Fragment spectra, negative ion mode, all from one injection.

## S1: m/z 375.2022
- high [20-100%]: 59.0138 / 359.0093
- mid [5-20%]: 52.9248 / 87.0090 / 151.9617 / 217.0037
Ion formula C18H31O8-; adduct and structure open. This scan alone may not settle the call. Estimated probability 0.94. The spectrum may be mixed. RT = 121 s Collision energy 30.
Fragment ions: m/z 87.0090 C3H3O3-; m/z 59.0138 C2H3O2-

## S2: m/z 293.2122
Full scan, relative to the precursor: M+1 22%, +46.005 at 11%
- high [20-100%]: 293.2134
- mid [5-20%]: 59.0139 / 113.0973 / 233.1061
Ion formula probably C18H29O3-. Estimated probability 0.69. RT = 122 s Collision energy 30.
Fragment ions: m/z 293.2134 C18H29O3- precursor; m/z 113.0973 C7H13O-; m/z 59.0139 C2H3O2-

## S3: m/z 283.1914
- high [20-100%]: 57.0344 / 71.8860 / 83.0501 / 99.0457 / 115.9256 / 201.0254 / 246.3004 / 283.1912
Ion formula C16H27O4-; adduct and structure open. This scan alone may not settle the call. The spectrum may be mixed. RT = 121 s Collision energy 30.

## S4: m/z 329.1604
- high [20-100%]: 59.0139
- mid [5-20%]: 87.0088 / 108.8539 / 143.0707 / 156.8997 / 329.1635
Ion formula probably C16H25O7-. This scan alone may not settle the call. Estimated probability 0.87. The spectrum may be mixed. RT = 121 s Collision energy 30.
Fragment ions: m/z 329.1635 C16H25O7- precursor; m/z 143.0707 C7H11O3-; m/z 87.0088 C3H3O3-; m/z 59.0139 C2H3O2-

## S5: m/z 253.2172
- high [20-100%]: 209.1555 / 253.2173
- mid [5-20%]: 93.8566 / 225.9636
Ion C16H29O2-, likely [M-H]- of C16H30O2; structure open. Estimated probability 0.73. The spectrum may be mixed. RT = 121 s Collision energy 30.
Fragment ions: m/z 253.2173 C16H29O2- precursor; m/z 209.1555 C13H21O2- loss of C3H8

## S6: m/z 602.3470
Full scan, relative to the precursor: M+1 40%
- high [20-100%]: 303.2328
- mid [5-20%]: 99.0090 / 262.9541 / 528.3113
Likely the lipid LPC 20:4 (C28H50NO7P, [M+CH3COO]-). This scan alone may not settle the call. Estimated probability 0.75. RT = 121 s Collision energy 30.
Fragment ions: m/z 303.2328 C20H31O2-; m/z 99.0090 C4H3O3-

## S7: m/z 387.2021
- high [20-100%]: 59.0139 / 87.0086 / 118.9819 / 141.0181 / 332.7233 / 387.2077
Ion formula probably C19H31O8-. Estimated probability 0.85. The spectrum may be mixed. RT = 122 s Collision energy 30.
Fragment ions: m/z 87.0086 C3H3O3-; m/z 59.0139 C2H3O2-

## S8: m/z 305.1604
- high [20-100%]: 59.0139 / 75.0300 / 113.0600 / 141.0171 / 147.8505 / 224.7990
Ion formula probably C14H25O7-. This scan alone may not settle the call. Estimated probability 0.79. The spectrum may be mixed. RT = 120 s Collision energy 30.
Fragment ions: m/z 113.0600 C6H9O2-; m/z 59.0139 C2H3O2-

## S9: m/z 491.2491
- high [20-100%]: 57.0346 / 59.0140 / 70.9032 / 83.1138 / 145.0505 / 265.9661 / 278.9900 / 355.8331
Ion formula probably C23H39O11-. Another ion of the same compound would help confirm this. Some main peaks are unassigned, so the spectrum may be mixed. The spectrum may be mixed. RT = 121 s Collision energy 30.

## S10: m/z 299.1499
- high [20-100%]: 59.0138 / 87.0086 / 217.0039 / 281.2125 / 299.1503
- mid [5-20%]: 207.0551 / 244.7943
Ion formula probably C15H23O6-. Another ion of the same compound would help confirm this. The spectrum may be mixed. RT = 122 s Collision energy 30.

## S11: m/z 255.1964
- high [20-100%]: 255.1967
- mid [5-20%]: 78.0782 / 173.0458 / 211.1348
Ion formula probably C15H27O3-. This scan alone may not settle the call. The spectrum may be mixed. RT = 121 s Collision energy 30.

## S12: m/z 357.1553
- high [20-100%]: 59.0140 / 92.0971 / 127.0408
Ion formula probably C17H25O8-. Estimated probability 0.85. The spectrum may be mixed. RT = 121 s Collision energy 30.
Fragment ions: m/z 127.0408 C6H7O3-; m/z 59.0140 C2H3O2-

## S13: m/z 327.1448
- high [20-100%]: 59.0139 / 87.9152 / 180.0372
Ion formula probably C16H23O7-. This scan alone may not settle the call. Estimated probability 0.90. The spectrum may be mixed. RT = 121 s Collision energy 30.
Fragment ions: m/z 59.0139 C2H3O2-

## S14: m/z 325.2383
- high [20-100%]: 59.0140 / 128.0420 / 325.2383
Ion formula probably C19H33O4-. This scan alone may not settle the call. Estimated probability 0.83. The spectrum may be mixed. RT = 122 s Collision energy 30.
Fragment ions: m/z 325.2383 C19H33O4- precursor; m/z 59.0140 C2H3O2-

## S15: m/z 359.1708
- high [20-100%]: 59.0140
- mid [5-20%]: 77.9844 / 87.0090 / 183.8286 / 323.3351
Ion formula probably C17H27O8-. Estimated probability 0.87. The spectrum may be mixed. RT = 122 s Collision energy 30.
Fragment ions: m/z 87.0090 C3H3O3-; m/z 59.0140 C2H3O2-

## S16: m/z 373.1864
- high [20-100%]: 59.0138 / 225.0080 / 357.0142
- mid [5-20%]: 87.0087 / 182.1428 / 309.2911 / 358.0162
Ion formula C18H29O8-; adduct and structure open. This scan alone may not settle the call. Some main peaks are unassigned, so the spectrum may be mixed. The spectrum may be mixed. RT = 121 s Collision energy 30.

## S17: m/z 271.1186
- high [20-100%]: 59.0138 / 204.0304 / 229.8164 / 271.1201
Ion formula C13H19O6-; adduct and structure open. This scan alone may not settle the call. The spectrum may be mixed. RT = 122 s Collision energy 30.

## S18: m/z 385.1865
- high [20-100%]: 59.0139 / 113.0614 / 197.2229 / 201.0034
Ion formula probably C19H29O8-. Estimated probability 0.77. The spectrum may be mixed. RT = 123 s Collision energy 30.
Fragment ions: m/z 201.0034 C7H5O7-; m/z 113.0614 C6H9O2-; m/z 59.0139 C2H3O2-

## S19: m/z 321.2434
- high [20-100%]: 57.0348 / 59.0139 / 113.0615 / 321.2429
Ion C20H33O3-, likely [M-H]- of C20H34O3; structure open. Estimated probability 0.74. The spectrum may be mixed. RT = 123 s Collision energy 30.
Fragment ions: m/z 321.2429 C20H33O3- precursor; m/z 113.0615 C6H9O2-; m/z 59.0139 C2H3O2-; m/z 57.0348 C3H5O-

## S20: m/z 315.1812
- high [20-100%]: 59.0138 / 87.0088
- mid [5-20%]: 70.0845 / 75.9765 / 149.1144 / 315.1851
Ion formula probably C16H27O6-. Estimated probability 0.85. The spectrum may be mixed. RT = 121 s Collision energy 30.
Fragment ions: m/z 87.0088 C3H3O3-; m/z 59.0138 C2H3O2-

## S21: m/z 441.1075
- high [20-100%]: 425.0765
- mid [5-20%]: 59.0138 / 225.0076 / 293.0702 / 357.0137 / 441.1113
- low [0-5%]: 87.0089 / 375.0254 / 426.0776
Candidate ion formulas, none certain: C17H21N4O8S-, score 0.37. RT = 120 s Collision energy 30.

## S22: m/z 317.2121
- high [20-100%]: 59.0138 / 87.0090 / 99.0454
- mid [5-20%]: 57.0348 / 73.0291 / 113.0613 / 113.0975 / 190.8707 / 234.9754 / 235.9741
Ion formula probably C20H29O3-. Estimated probability 0.85. The spectrum may be mixed. RT = 122 s Collision energy 30.
Fragment ions: m/z 113.0975 C7H13O-; m/z 113.0613 C6H9O2-; m/z 99.0454 C5H7O2-; m/z 87.0090 C3H3O3-; m/z 73.0291 C3H5O2-; m/z 59.0138 C2H3O2-; m/z 57.0348 C3H5O-

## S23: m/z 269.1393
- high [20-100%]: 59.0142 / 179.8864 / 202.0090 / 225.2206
Ion formula probably C14H21O5-. This scan alone may not settle the call. The spectrum may be mixed. RT = 121 s Collision energy 30.

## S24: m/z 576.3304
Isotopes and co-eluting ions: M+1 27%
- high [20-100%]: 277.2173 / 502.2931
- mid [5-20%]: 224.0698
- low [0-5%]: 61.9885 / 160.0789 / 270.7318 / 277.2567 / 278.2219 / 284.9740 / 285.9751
Ion C28H51NO9P-, likely [M+CH3COO]- of C26H48NO7P; structure open. Likely class: Glycerophospholipids. This scan alone may not settle the call. Estimated probability 0.79. RT = 122 s Collision energy 30.
Fragment ions: m/z 502.2931 C25H45NO7P- loss of C3H6O2; m/z 277.2173 C18H29O2-; m/z 224.0698 C7H15NO5P-

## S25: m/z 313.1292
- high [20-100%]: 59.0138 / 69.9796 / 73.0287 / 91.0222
Ion formula probably C15H21O7-. This scan alone may not settle the call. Estimated probability 0.83. The spectrum may be mixed. RT = 122 s Collision energy 30.
Fragment ions: m/z 73.0287 C3H5O2-; m/z 59.0138 C2H3O2-

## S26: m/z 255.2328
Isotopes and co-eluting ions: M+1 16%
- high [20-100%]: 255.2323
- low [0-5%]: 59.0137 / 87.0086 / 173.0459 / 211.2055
Ion formula probably C16H31O2-. This scan alone may not settle the call. RT = 122 s Collision energy 30.

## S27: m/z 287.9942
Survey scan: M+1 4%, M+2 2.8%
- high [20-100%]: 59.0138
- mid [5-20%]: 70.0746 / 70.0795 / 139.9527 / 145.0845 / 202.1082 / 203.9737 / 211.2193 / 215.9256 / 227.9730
Precursor loses C2H4O2 to 227.9730. Candidate ion formulas, none certain: C6H11NO8PS-, score 0.20; C8H8N3O5P2-, score 0.20. RT = 120 s Collision energy 30.

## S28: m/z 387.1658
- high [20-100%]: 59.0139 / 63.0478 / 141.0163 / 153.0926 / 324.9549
Ion formula probably C18H27O9-. Estimated probability 0.80. The spectrum may be mixed. RT = 122 s Collision energy 30.
Fragment ions: m/z 153.0926 C9H13O2-; m/z 59.0139 C2H3O2-

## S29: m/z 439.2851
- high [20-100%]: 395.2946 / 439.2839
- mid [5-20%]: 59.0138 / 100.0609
Ion formula probably C28H39O4-. This scan alone may not settle the call. Estimated probability 0.83. The spectrum may be mixed. RT = 120 s Collision energy 30.
Fragment ions: m/z 439.2839 C28H39O4- precursor; m/z 395.2946 C27H39O2- loss of CO2; m/z 59.0138 C2H3O2-
Candidates for C28H40O4 [M-H]-, with the chance of each: CC(=CCCC1(C)CCc2cc(O)cc(C)c2O1)CCC=C(C)CC(C)C=C(C)C(=O)O, p=0.13; 13'-carboxy-gamma-tocotrienol, CC(=CCCC(C)=CCCC1(C)CCc2cc(O)c(C)c(C)c2O1)CCC=C(C)C(=O)O, p=0.05; none of these, p=0.82

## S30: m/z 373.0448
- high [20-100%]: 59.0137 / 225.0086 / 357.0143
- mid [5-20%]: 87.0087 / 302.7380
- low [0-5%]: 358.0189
Candidate ion formulas, none certain: C12H13N4O8S-, score 0.14. The spectrum may be mixed. RT = 122 s Collision energy 30.

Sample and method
Organism or sample type: Caenorhabditis elegans
Mass spectrometer: Thermo Orbitrap ID-X Tribrid
This injection: material: whole worms (day 1 adults); genotype: osm-8(dr170) ptr-23(dr180) double mutant; time: day 1 adult; medium: NGM plates with OP50, 51 mM NaCl; method: negative mode lipidomics, C18; chromatography: Reversed phase; Thermo Accucore Vanquish C18+ UHPLC (100 x 2.1mm, 1.5um)
Data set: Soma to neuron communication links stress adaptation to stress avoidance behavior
